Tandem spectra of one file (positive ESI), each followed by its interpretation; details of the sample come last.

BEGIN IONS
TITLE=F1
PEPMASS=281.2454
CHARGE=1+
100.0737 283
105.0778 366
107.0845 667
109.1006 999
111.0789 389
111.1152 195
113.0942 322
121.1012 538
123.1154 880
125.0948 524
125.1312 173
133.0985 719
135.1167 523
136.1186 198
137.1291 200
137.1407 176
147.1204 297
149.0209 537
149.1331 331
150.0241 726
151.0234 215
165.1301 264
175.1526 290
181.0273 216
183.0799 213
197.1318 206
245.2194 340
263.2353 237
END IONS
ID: Composition C18H33O2+; not identified further. Some main peaks are unassigned, so the spectrum may be mixed. Observed at 10.4 min. CE 20.

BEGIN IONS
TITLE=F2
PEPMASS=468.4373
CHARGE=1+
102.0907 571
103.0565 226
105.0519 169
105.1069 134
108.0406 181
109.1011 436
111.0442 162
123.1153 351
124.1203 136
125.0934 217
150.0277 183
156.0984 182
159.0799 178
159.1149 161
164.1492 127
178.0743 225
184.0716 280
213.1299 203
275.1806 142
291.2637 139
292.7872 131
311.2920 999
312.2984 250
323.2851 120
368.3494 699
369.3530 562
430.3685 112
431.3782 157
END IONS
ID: Best ion formula, uncertain: C29H58NO3+. Observed at 10.3 min. CE 35.

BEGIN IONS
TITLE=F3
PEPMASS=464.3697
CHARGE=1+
107.0834 98
109.1007 189 C8H13+
120.0873 86
121.1013 129 C9H13+
130.0721 136
133.1003 244 C10H13+
135.0789 166 C9H11O+
135.0978 98
135.1126 85
139.0773 69
140.1049 86
142.0847 75
149.0225 999 C8H5O3+
150.0279 173
161.1292 155
172.9661 118
177.1259 97 C12H17O+
183.1365 69 C11H19O2+
191.1399 75
197.0768 82
210.1254 81 C15H16N+
231.2085 142 C17H27+
239.0641 75
287.2302 108
317.2776 71
431.3445 107
462.3026 94
464.3645 84
END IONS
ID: Best ion formula, uncertain: C28H50NO4+. Observed at 10.2 min. CE 35.

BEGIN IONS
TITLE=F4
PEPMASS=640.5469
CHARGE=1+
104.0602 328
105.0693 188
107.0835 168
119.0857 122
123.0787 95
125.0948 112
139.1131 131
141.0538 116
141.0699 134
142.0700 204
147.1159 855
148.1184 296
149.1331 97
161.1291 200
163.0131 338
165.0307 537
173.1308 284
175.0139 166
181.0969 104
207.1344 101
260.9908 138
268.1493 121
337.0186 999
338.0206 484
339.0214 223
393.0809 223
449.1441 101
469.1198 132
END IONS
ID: Fragments with one fitting formula: 173.1308 C13H17+, 147.1159 C11H15+, 141.0699 C11H9+, 141.0538 C7H9O3+, 105.0693 C8H9+. Observed at 10.2 min. CE 49.

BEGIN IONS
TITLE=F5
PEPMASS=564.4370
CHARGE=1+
104.1067 999 C5H14NO+
124.9991 190 C2H6O4P+
166.0611 103 C5H13NO3P+
184.0725 235 C5H15NO4P+
END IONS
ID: Likely formula C30H62NO6P ([M+H]+, ion C30H63NO6P+). Class: Glycerophospholipids. Observed at 10.2 min. CE 43.

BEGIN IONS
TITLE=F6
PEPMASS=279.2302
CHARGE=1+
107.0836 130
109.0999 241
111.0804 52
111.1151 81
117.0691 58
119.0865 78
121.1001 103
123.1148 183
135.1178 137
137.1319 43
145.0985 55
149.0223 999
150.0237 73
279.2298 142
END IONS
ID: Composition C18H31O2+; not identified further. This scan alone may not settle the call. Some main peaks are unassigned, so the spectrum may be mixed. Observed at 10.3 min. CE 20.

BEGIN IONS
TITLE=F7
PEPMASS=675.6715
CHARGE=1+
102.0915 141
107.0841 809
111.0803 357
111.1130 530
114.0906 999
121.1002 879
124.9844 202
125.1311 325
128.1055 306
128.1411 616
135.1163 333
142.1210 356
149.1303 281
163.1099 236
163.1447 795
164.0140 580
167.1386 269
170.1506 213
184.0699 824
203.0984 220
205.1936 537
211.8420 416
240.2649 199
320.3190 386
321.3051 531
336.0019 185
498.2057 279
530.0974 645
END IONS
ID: Fragments with one fitting formula: 135.1163 C10H15+, 125.1311 C9H17+, 121.1002 C9H13+, 111.0803 C7H11O+, 107.0841 C8H11+, 102.0915 C5H12NO+. Observed at 10.2 min. CE 52.

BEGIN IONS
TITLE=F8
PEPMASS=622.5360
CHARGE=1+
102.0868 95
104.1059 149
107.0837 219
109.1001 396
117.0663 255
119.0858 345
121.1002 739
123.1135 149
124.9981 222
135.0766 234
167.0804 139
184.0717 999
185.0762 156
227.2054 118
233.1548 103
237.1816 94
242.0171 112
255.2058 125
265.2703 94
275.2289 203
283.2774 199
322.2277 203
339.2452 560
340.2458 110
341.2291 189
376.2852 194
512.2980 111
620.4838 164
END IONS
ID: Fragments with one fitting formula: 121.1002 C9H13+, 109.1001 C8H13+, 104.1059 C5H14NO+. Observed at 10.4 min. CE 47.

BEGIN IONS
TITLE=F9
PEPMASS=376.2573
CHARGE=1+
125.0688 97
126.0534 42 C6H8NO2+
161.1289 24
184.0711 19 C7H10N3O3+
192.0992 28
209.1255 249
210.1124 27
210.1273 48
218.1277 106 C12H16N3O+
219.1236 40
274.1910 45
275.1754 121
276.1714 21 C20H22N+
292.2000 337 C16H26N3O2+ (C5H8O lost)
293.1830 161 C16H25N2O3+ (C5H9N lost)
294.1892 23
302.1850 460 C17H24N3O2+ (C4H10O lost)
303.1825 50 C18H25NO3+•
358.2433 64
359.2553 20
376.2559 999 precursor
END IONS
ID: Tentatively CC(C)(C)C(=O)Nc1cc(NC(=O)C(C)(C)C)cc(NC(=O)C(C)(C)C)c1 (C21H33N3O3, [M+H]+). Class: Benzene and substituted derivatives. Observed at 10.3 min. CE 28.
Candidates for C21H33N3O3 [M+H]+, with the chance of each: CC(C)(C)C(=O)Nc1cc(NC(=O)C(C)(C)C)cc(NC(=O)C(C)(C)C)c1 50%; none of these 50%

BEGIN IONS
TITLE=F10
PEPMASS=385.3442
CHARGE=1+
105.0702 733
107.0847 680 C8H11+
109.0636 380 C7H9O+
109.1000 687 C8H13+
110.1054 167
111.1145 340
117.0688 204 C9H9+
121.0996 799 C9H13+
123.0799 426 C8H11O+
124.1200 173
131.0830 175
133.1005 195 C10H13+
135.1161 274 C10H15+
145.0990 404
147.1152 645 C11H15+
151.1452 162
159.1154 409 C12H15+
171.1142 243
175.1474 281 C13H19+
185.1272 291
187.1466 648 C14H19+
199.1468 510 C15H19+
201.1634 637 C15H21+
213.1627 999 C16H21+
217.1921 163
227.1761 211
231.1736 301 C16H23O+
255.2068 195
END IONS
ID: Likely Vitamin D3, C=C1CCC(O)CC1=CC=C1CCCC2(C)C1CCC2C(C)CCCC(C)C or a close isomer (C27H44O, [M+H]+). Observed at 10.2 min. CE 28.
Candidates for C27H44O [M+H]+, with the chance of each: Vitamin D3, C=C1CCC(O)CC1=CC=C1CCCC2(C)C1CCC2C(C)CCCC(C)C 41%; C=C1C(=CC=C2CCCC3(C)C2CCC3C(C)CCCC(C)C)CCCC1O 9%; 6,19-cyclo-9,10-seco-5(10),7-cholestadien-3-ol, CC(C)CCCC(C)C1CCC2C(=CC3CC4=C3CC(O)CC4)CCCC21C 5%; C=C1CCC(O)C(=CC=C2CCCC3(C)C2CCC3C(C)CCCC(C)C)C1 5%; none of these 40%

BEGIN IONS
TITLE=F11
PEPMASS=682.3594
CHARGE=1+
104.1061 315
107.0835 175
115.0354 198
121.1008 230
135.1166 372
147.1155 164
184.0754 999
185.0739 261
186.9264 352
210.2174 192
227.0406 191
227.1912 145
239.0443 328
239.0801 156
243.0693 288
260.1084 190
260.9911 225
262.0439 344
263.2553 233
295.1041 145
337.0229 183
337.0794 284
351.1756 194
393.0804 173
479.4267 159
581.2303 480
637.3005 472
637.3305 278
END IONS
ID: Precursor loses C2H7N to 637.3005. Fragments with one fitting formula: 147.1155 C11H15+, 135.1166 C10H15+, 121.1008 C9H13+, 104.1061 C5H14NO+. Observed at 10.3 min. CE 52.

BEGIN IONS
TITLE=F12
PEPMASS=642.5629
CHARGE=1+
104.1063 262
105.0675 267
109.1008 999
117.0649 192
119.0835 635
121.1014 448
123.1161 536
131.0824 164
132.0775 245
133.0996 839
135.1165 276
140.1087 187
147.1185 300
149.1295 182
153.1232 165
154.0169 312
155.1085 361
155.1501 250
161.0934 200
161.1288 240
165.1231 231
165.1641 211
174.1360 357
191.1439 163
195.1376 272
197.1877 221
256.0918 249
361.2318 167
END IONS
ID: Best ion formula, uncertain: C38H76NO6+. Observed at 10.3 min. CE 49.

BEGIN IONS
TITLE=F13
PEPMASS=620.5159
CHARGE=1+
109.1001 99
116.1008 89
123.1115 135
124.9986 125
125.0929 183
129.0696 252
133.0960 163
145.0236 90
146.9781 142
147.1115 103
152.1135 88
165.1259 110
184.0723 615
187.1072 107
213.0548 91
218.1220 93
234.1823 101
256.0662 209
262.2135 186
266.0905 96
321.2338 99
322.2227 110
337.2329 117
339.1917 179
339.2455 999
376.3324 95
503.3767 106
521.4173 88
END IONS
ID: Fragments with one fitting formula: 147.1115 C6H15N2O2+, 133.0960 C5H13N2O2+, 129.0696 C10H9+, 109.1001 C8H13+. Observed at 10.4 min. CE 47.

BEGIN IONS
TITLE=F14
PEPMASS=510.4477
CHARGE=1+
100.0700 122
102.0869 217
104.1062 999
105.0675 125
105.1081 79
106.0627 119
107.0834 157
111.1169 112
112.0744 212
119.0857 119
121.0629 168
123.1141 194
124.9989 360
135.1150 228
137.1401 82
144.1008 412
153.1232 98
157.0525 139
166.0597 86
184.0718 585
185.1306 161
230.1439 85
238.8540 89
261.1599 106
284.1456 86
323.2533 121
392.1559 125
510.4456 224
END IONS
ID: Fragments with one fitting formula: 135.1150 C10H15+, 111.1169 C8H15+, 104.1062 C5H14NO+. Observed at 10.4 min. CE 38.

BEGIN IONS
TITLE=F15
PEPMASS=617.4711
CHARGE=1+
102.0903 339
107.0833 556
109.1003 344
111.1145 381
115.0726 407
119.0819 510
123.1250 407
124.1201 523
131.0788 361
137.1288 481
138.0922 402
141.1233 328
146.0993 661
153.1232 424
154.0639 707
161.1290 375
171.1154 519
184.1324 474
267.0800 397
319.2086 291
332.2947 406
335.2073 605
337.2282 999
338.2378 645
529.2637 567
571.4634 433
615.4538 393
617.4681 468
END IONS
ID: Precursor loses CH2O2 to 571.4634. Fragments with one fitting formula: 171.1154 C13H15+, 109.1003 C8H13+. Observed at 10.3 min. CE 47.

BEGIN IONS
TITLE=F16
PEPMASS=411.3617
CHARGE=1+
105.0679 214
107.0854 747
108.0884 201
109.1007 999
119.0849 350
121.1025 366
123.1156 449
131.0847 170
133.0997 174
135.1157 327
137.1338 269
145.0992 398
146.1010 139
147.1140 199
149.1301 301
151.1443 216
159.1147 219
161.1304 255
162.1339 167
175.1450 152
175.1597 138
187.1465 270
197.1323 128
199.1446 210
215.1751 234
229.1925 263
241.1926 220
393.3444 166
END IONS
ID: Fragments with one fitting formula: 135.1157 C10H15+, 133.0997 C10H13+, 131.0847 C10H11+, 123.1156 C9H15+, 119.0849 C9H11+, 109.1007 C8H13+, 107.0854 C8H11+. Observed at 10.4 min. CE 30.

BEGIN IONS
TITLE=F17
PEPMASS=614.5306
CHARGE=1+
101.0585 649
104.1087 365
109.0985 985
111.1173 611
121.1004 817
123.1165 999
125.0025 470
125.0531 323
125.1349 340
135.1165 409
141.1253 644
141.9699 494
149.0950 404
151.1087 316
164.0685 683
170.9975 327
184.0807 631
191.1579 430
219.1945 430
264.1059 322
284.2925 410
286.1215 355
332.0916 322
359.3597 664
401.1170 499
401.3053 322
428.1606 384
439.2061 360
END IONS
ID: Fragments with one fitting formula: 135.1165 C10H15+, 123.1165 C9H15+, 121.1004 C9H13+. Observed at 10.4 min. CE 46.7.

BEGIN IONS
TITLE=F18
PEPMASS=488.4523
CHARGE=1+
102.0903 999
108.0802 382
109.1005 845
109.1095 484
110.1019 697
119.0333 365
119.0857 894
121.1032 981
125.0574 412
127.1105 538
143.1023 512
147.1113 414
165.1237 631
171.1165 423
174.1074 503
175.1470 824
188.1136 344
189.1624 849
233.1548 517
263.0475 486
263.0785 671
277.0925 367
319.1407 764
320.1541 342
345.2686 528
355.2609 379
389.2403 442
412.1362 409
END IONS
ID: Fragments with one fitting formula: 171.1165 C13H15+, 147.1113 C6H15N2O2+, 109.1005 C8H13+, 108.0802 C7H10N+. Observed at 10.2 min. CE 37.

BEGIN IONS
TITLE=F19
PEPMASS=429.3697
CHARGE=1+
107.0839 120 C8H11+
109.0640 67 C7H9O+
109.1006 155 C8H13+
111.1168 50 C8H15+
121.0990 113
123.1170 59
124.0834 45
131.0830 58
135.0825 42
139.1121 48
149.0947 137 C10H13O+
149.1343 57
151.0736 53 C9H11O2+
159.1152 54 C12H15+
163.1117 164
164.0823 76
165.0900 999 C10H13O2+
173.1300 41
175.1097 92 C12H15O+
175.1487 71
177.0895 327 C11H13O2+
190.0968 63
191.1042 180
201.1234 43
201.1625 44 C15H21+
203.1783 44 C15H23+
205.1205 145 C13H17O2+
219.1351 77
END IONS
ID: Best ion formula, uncertain: C29H49O2+. Class: Prenol lipids. Observed at 10.4 min. CE 32.
Candidates for C29H48O2 [M+H]+, with the chance of each: C=C(C)CCCC(C)CCCC(C)CCCC1(C)CCc2c(C)c(O)c(C)c(C)c2O1 30%; none of these 70%

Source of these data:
Organism: Homo sapiens
Mass spectrometer: Agilent 6550 QTOF
This injection: method: RPLC positive mode; material: follicular fluid; fertility status: Control; sample source: Follicular fluid
Data set: Dysregulated Follicular Fluid Metabolism in Women with Unexplained Infertility
